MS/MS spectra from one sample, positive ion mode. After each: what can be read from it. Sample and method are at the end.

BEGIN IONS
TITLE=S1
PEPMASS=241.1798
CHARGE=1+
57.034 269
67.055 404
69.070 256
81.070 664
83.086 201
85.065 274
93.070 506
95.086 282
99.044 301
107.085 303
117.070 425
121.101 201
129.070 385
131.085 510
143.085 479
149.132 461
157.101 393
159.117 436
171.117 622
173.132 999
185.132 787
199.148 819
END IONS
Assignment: Ion formula probably C14H25O3+. (p = 0.76). Eluted at 5.5 min.
Fragment ions: m/z 57.034 C3H5O+; m/z 67.055 C5H7+; m/z 69.070 C5H9+; m/z 81.070 C6H9+; m/z 83.086 C6H11+; m/z 85.065 C5H9O+; m/z 93.070 C7H9+; m/z 95.086 C7H11+; m/z 99.044 C5H7O2+; m/z 107.085 C8H11+; m/z 117.070 C9H9+; m/z 121.101 C9H13+; m/z 129.070 C10H9+; m/z 131.085 C10H11+; m/z 143.085 C11H11+ (loss of C3H14O3); m/z 149.132 C11H17+ (loss of C3H8O3); m/z 157.101 C12H13+ (loss of C2H12O3); m/z 159.117 C12H15+ (loss of C2H10O3); m/z 171.117 C13H15+ (loss of CH10O3); m/z 173.132 C13H17+ (loss of CH8O3)

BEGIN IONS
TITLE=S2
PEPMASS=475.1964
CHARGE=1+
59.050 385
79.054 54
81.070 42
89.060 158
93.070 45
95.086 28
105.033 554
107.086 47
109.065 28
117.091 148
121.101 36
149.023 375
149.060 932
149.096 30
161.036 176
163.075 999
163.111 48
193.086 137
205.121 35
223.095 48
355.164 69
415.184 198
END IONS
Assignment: Ion C25H31O9+, likely [M+H]+ of C25H30O9; structure open. This scan alone may not settle the call. (p = 0.72). Eluted at 5.5 min.
Fragment ions: m/z 59.050 C3H7O+; m/z 79.054 C6H7+; m/z 81.070 C6H9+; m/z 89.060 C4H9O2+; m/z 93.070 C7H9+; m/z 105.033 C7H5O+; m/z 107.086 C8H11+; m/z 117.091 C6H13O2+; m/z 149.023 C8H5O3+; m/z 149.060 C9H9O2+; m/z 163.075 C10H11O2+; m/z 163.111 C11H15O+; m/z 193.086 C11H13O3+
Candidates for C25H30O9 [M+H]+, with the chance of each: O=C(OCCOCCOCCOCCOCCOC(=O)c1ccccc1)C(=O)c1ccccc1 0.12; not listed 0.88

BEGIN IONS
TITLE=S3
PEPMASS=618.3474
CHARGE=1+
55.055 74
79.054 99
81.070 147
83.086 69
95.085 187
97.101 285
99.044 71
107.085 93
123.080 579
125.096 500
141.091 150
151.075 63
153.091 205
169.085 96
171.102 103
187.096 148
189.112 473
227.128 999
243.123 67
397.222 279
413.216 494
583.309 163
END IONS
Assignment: Neutral losses: H2O + NH3 to 583.309. Candidate ion formulas, none certain: C30H52NO12+ 0.66. Assuming C30H52NO12+: main product ions: 413.216 C21H33O8+, 397.222 C21H33O7+, 243.123 C12H19O5+, 227.128 C12H19O4+, 189.112 C9H17O4+, 187.096 C9H15O4+, 171.102 C9H15O3+, 169.085 C9H13O3+, 153.091 C9H13O2+, 151.075 C9H11O2+, 141.091 C8H13O2+, 125.096 C8H13O+, 123.080 C8H11O+, 107.085 C8H11+, 99.044 C5H7O2+, 97.101 C7H13+, 95.085 C7H11+, 83.086 C6H11+, 81.070 C6H9+, 79.054 C6H7+, 55.055 C4H7+. Eluted at 5.5 min.

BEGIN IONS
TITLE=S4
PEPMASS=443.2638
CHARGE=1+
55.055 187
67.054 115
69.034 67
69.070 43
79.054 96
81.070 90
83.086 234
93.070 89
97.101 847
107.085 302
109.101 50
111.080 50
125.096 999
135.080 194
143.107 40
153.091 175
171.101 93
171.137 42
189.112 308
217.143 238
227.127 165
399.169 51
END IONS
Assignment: Ion formula probably C23H39O8+. (p = 0.78). Eluted at 5.5 min.
Fragment ions: m/z 55.055 C4H7+; m/z 67.054 C5H7+; m/z 69.034 C4H5O+; m/z 69.070 C5H9+; m/z 79.054 C6H7+; m/z 81.070 C6H9+; m/z 83.086 C6H11+; m/z 93.070 C7H9+; m/z 97.101 C7H13+; m/z 107.085 C8H11+; m/z 109.101 C8H13+; m/z 111.080 C7H11O+; m/z 125.096 C8H13O+; m/z 135.080 C9H11O+; m/z 153.091 C9H13O2+; m/z 171.101 C9H15O3+; m/z 171.137 C10H19O2+; m/z 189.112 C9H17O4+; m/z 217.143 C11H21O4+; m/z 227.127 C12H19O4+

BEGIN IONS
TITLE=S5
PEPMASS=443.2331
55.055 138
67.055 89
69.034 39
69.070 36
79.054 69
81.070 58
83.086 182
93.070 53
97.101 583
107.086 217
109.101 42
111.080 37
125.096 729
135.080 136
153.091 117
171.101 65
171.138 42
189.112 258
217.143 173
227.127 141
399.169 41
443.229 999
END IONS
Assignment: Fragments with one fitting formula: 171.138 C10H19O2+, 171.101 C9H15O3+, 153.091 C9H13O2+, 135.080 C9H11O+, 125.096 C8H13O+, 111.080 C7H11O+, 109.101 C8H13+, 107.086 C8H11+, 97.101 C7H13+, 93.070 C7H9+, 83.086 C6H11+, 81.070 C6H9+, 79.054 C6H7+, 69.034 C4H5O+, 67.055 C5H7+, 55.055 C4H7+. Eluted at 5.6 min.

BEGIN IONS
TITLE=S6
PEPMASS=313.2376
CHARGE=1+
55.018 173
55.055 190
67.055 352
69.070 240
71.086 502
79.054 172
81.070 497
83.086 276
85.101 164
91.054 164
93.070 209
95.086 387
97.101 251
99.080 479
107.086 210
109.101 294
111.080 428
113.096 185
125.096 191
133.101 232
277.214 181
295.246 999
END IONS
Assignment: Ion formula probably C18H33O4+. (p = 0.84). Eluted at 5.6 min.
Fragment ions: m/z 55.018 C3H3O+; m/z 55.055 C4H7+; m/z 67.055 C5H7+; m/z 69.070 C5H9+; m/z 71.086 C5H11+; m/z 79.054 C6H7+; m/z 81.070 C6H9+; m/z 83.086 C6H11+; m/z 85.101 C6H13+; m/z 91.054 C7H7+; m/z 93.070 C7H9+; m/z 95.086 C7H11+; m/z 97.101 C7H13+; m/z 99.080 C6H11O+; m/z 107.086 C8H11+; m/z 109.101 C8H13+; m/z 111.080 C7H11O+; m/z 113.096 C7H13O+; m/z 125.096 C8H13O+; m/z 133.101 C10H13+

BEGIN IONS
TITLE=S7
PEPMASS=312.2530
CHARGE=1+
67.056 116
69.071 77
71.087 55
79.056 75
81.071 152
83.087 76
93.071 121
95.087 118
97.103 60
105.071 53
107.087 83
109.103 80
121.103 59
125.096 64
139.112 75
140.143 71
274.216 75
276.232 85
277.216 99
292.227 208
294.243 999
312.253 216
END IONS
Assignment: Ion formula probably C18H34NO3+. This ion alone may not settle the call. (p = 0.85). Eluted at 5.6 min.
Fragment ions: m/z 125.096 C8H13O+; m/z 139.112 C9H15O+; m/z 276.232 C18H30NO+ (loss of 2 H2O); m/z 277.216 C18H29O2+ (loss of H2O + NH3); m/z 294.243 C18H32NO2+ (loss of H2O); m/z 312.253 C18H34NO3+ (precursor)

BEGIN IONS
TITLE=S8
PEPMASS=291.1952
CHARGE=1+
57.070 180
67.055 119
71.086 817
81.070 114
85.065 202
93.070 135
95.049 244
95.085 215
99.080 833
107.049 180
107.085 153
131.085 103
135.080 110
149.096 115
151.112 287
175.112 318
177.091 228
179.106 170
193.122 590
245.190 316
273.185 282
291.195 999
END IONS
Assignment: A weak lead: FA 18:4;O2, C18H28O4, [M+H-H2O]+. (p = 0.53). Eluted at 5.7 min.
Fragment ions: m/z 57.070 C4H9+; m/z 67.055 C5H7+; m/z 71.086 C5H11+; m/z 81.070 C6H9+; m/z 85.065 C5H9O+; m/z 93.070 C7H9+; m/z 95.049 C6H7O+; m/z 95.085 C7H11+; m/z 99.080 C6H11O+; m/z 107.049 C7H7O+; m/z 107.085 C8H11+; m/z 131.085 C10H11+; m/z 135.080 C9H11O+; m/z 149.096 C10H13O+; m/z 151.112 C10H15O+; m/z 175.112 C12H15O+; m/z 177.091 C11H13O2+; m/z 179.106 C11H15O2+; m/z 193.122 C12H17O2+ (loss of C6H10O); m/z 245.190 C17H25O+ (loss of CH2O2); m/z 273.185 C18H25O2+ (loss of H2O); m/z 291.195 C18H27O3+ (precursor)

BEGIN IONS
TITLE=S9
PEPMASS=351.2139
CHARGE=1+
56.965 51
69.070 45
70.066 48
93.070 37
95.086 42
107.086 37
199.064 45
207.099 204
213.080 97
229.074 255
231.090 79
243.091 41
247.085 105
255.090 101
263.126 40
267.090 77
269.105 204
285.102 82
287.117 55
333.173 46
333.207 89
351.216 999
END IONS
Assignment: Fragments with one fitting formula: 107.086 C8H11+, 95.086 C7H11+, 93.070 C7H9+, 70.066 C4H8N+, 69.070 C5H9+. Eluted at 5.7 min.

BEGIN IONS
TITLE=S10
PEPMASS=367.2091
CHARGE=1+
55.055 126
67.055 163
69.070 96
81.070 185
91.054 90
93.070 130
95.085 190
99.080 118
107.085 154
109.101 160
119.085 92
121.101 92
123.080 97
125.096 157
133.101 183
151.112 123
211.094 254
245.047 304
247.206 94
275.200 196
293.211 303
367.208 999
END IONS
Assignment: Ion C18H32NaO6+, likely [M+Na]+ of C18H32O6; structure open. (p = 0.74). Eluted at 5.8 min.
Fragment ions: m/z 55.055 C4H7+; m/z 67.055 C5H7+; m/z 69.070 C5H9+; m/z 81.070 C6H9+; m/z 91.054 C7H7+; m/z 93.070 C7H9+; m/z 95.085 C7H11+; m/z 99.080 C6H11O+; m/z 107.085 C8H11+; m/z 109.101 C8H13+; m/z 119.085 C9H11+; m/z 121.101 C9H13+; m/z 123.080 C8H11O+; m/z 125.096 C8H13O+; m/z 133.101 C10H13+; m/z 151.112 C10H15O+; m/z 211.094 C9H16NaO4+; m/z 247.206 C17H27O+; m/z 275.200 C18H27O2+ (loss of H5NaO4); m/z 293.211 C18H29O3+ (loss of H3NaO3); m/z 367.208 C18H32NaO6+ (precursor)
Candidates for C18H32O6 [M+Na]+, with the chance of each: 9-(octanoyloxymethoxy)-9-oxononanoic acid, CCCCCCCC(=O)OCOC(=O)CCCCCCCC(=O)O 0.11; not listed 0.89

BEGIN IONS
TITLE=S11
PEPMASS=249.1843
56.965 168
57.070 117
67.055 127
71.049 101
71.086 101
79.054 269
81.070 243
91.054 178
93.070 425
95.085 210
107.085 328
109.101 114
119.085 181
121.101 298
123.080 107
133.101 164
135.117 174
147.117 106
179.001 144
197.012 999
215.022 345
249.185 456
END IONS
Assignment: Ion formula probably C16H25O2+. (p = 0.64). Eluted at 5.8 min.
Fragment ions: m/z 57.070 C4H9+; m/z 67.055 C5H7+; m/z 71.049 C4H7O+; m/z 71.086 C5H11+; m/z 79.054 C6H7+; m/z 81.070 C6H9+; m/z 91.054 C7H7+; m/z 93.070 C7H9+; m/z 95.085 C7H11+; m/z 107.085 C8H11+; m/z 109.101 C8H13+; m/z 119.085 C9H11+; m/z 121.101 C9H13+; m/z 123.080 C8H11O+; m/z 133.101 C10H13+; m/z 135.117 C10H15+; m/z 147.117 C11H15+; m/z 249.185 C16H25O2+ (precursor)

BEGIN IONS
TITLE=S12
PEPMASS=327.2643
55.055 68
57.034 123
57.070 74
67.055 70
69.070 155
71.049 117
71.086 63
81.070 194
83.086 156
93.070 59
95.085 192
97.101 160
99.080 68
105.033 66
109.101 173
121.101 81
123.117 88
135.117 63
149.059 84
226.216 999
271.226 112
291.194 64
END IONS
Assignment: Ion formula probably C18H35N2O3+. This ion alone may not settle the call. (p = 0.75). Eluted at 5.9 min.
Fragment ions: m/z 55.055 C4H7+; m/z 57.034 C3H5O+; m/z 57.070 C4H9+; m/z 67.055 C5H7+; m/z 69.070 C5H9+; m/z 71.049 C4H7O+; m/z 71.086 C5H11+; m/z 81.070 C6H9+; m/z 83.086 C6H11+; m/z 93.070 C7H9+; m/z 95.085 C7H11+; m/z 97.101 C7H13+; m/z 99.080 C6H11O+; m/z 105.033 C7H5O+; m/z 109.101 C8H13+; m/z 121.101 C9H13+; m/z 123.117 C9H15+; m/z 135.117 C10H15+; m/z 149.059 C9H9O2+; m/z 226.216 C14H28NO+; m/z 271.226 C16H31O3+ (loss of C2H4N2)

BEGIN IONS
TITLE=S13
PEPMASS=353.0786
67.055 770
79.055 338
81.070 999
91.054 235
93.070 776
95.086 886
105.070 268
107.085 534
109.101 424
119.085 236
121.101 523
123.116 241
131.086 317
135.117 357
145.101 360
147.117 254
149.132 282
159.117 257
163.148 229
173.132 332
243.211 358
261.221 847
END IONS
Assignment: Fragments with one fitting formula: 173.132 C13H17+, 159.117 C12H15+, 149.132 C11H17+, 147.117 C11H15+, 145.101 C11H13+, 135.117 C10H15+, 131.086 C10H11+, 123.116 C9H15+, 121.101 C9H13+, 119.085 C9H11+, 109.101 C8H13+, 107.085 C8H11+, 105.070 C8H9+, 95.086 C7H11+, 93.070 C7H9+, 91.054 C7H7+, 81.070 C6H9+, 79.055 C6H7+, 67.055 C5H7+. Eluted at 5.9 min.

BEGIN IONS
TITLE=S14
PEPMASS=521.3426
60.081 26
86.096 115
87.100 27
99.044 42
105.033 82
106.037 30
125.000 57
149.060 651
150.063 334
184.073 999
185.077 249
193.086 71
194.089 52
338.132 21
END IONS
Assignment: Composition C26H51NO7P+; not identified further. The selected precursor is its M+1 isotope peak. (p = 0.98). Eluted at 6.0 min.

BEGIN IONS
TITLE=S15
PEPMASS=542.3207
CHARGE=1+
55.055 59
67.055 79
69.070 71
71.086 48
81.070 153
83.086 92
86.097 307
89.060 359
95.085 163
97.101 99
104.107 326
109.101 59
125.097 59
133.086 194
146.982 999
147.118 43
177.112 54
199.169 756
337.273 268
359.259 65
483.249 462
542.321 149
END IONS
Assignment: Ion C26H50NNaO7P+, likely [M+Na]+ of C26H50NO7P; structure open. This scan alone may not settle the call. (p = 0.88). Eluted at 6.0 min.
Fragment ions: m/z 55.055 C4H7+; m/z 67.055 C5H7+; m/z 69.070 C5H9+; m/z 71.086 C5H11+; m/z 81.070 C6H9+; m/z 83.086 C6H11+; m/z 86.097 C5H12N+; m/z 95.085 C7H11+; m/z 97.101 C7H13+; m/z 104.107 C5H14NO+; m/z 109.101 C8H13+; m/z 125.097 C8H13O+; m/z 146.982 C2H5NaO4P+; m/z 199.169 C12H23O2+; m/z 337.273 C21H37O3+; m/z 359.259 C23H35O3+; m/z 483.249 C23H41NaO7P+ (loss of C3H9N); m/z 542.321 C26H50NNaO7P+ (precursor)

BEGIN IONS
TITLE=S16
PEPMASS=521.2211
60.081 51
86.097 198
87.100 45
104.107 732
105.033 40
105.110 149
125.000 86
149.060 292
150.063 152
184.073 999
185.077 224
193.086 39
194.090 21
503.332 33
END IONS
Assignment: Fragments with one fitting formula: 104.107 C5H14NO+, 86.097 C5H12N+, 60.081 C3H10N+. Eluted at 6.0 min.

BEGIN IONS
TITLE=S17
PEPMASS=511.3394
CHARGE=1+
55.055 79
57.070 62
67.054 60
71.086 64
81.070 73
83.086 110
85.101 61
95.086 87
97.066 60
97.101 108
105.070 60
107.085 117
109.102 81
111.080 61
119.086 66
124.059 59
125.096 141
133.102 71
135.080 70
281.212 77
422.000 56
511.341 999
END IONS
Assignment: Ion formula probably C30H48NaO5+. (p = 0.50). Eluted at 6.0 min.
Fragment ions: m/z 55.055 C4H7+; m/z 57.070 C4H9+; m/z 67.054 C5H7+; m/z 71.086 C5H11+; m/z 81.070 C6H9+; m/z 83.086 C6H11+; m/z 85.101 C6H13+; m/z 95.086 C7H11+; m/z 97.066 C6H9O+; m/z 97.101 C7H13+; m/z 105.070 C8H9+; m/z 107.085 C8H11+; m/z 109.102 C8H13+; m/z 111.080 C7H11O+; m/z 119.086 C9H11+; m/z 125.096 C8H13O+; m/z 133.102 C10H13+; m/z 135.080 C9H11O+; m/z 511.341 C30H48NaO5+ (precursor)

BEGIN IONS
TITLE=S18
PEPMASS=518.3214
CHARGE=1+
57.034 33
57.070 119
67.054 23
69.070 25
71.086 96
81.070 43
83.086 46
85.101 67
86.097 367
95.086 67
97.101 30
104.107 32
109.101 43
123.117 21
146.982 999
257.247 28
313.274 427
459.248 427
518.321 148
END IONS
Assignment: Likely the lipid LPC 16:0 (C24H50NO7P, [M+Na]+). (p = 0.73). Eluted at 6.2 min.
Fragment ions: m/z 57.070 C4H9+; m/z 71.086 C5H11+; m/z 81.070 C6H9+; m/z 83.086 C6H11+; m/z 85.101 C6H13+; m/z 86.097 C5H12N+; m/z 95.086 C7H11+; m/z 109.101 C8H13+; m/z 146.982 C2H5NaO4P+; m/z 313.274 C19H37O3+; m/z 459.248 C21H41NaO7P+ (loss of C3H9N); m/z 518.321 C24H50NNaO7P+ (precursor)

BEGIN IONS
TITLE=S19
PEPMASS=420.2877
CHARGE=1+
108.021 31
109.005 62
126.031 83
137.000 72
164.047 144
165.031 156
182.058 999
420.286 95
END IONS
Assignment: Candidate ion formulas, none certain: C21H43NO5P+ 0.48. Eluted at 6.2 min.

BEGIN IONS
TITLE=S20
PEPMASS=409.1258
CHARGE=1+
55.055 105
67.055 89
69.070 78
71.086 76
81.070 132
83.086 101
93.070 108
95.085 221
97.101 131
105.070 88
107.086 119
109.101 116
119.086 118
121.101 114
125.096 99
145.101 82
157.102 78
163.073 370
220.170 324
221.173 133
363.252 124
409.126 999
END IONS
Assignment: Fragments with one fitting formula: 157.102 C12H13+, 145.101 C11H13+, 125.096 C8H13O+, 121.101 C9H13+, 119.086 C9H11+, 109.101 C8H13+, 107.086 C8H11+, 105.070 C8H9+, 97.101 C7H13+, 95.085 C7H11+, 93.070 C7H9+, 83.086 C6H11+, 81.070 C6H9+, 71.086 C5H11+, 69.070 C5H9+, 67.055 C5H7+, 55.055 C4H7+. Eluted at 6.2 min.

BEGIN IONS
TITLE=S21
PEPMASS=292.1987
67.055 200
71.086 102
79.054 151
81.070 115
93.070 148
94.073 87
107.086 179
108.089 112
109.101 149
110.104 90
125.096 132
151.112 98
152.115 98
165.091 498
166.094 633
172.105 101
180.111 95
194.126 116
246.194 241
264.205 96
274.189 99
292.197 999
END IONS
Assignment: Composition C18H27O3+; not identified further. The selected precursor is its M+1 isotope peak. (p = 0.96). Eluted at 6.3 min.

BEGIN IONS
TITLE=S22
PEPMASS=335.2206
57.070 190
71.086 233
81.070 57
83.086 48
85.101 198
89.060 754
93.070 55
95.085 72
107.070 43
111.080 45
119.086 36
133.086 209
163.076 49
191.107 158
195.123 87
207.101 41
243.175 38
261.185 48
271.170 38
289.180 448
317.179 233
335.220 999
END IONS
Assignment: Ion C20H31O4+, likely [M+H]+ of C20H30O4; structure open. (p = 0.72). Eluted at 6.3 min.
Fragment ions: m/z 57.070 C4H9+; m/z 71.086 C5H11+; m/z 81.070 C6H9+; m/z 83.086 C6H11+; m/z 85.101 C6H13+; m/z 93.070 C7H9+; m/z 95.085 C7H11+; m/z 107.070 C4H11O3+; m/z 111.080 C7H11O+; m/z 119.086 C9H11+; m/z 163.076 C10H11O2+; m/z 191.107 C12H15O2+; m/z 207.101 C12H15O3+; m/z 243.175 C17H23O+ (loss of C3H8O3); m/z 261.185 C17H25O2+ (loss of C3H6O2); m/z 271.170 C18H23O2+ (loss of C2H8O2); m/z 289.180 C18H25O3+ (loss of C2H6O); m/z 335.220 C20H31O4+ (precursor)

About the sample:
Source given for the study: environmental samples
Mass spectrometer: Q Exactive
Preparation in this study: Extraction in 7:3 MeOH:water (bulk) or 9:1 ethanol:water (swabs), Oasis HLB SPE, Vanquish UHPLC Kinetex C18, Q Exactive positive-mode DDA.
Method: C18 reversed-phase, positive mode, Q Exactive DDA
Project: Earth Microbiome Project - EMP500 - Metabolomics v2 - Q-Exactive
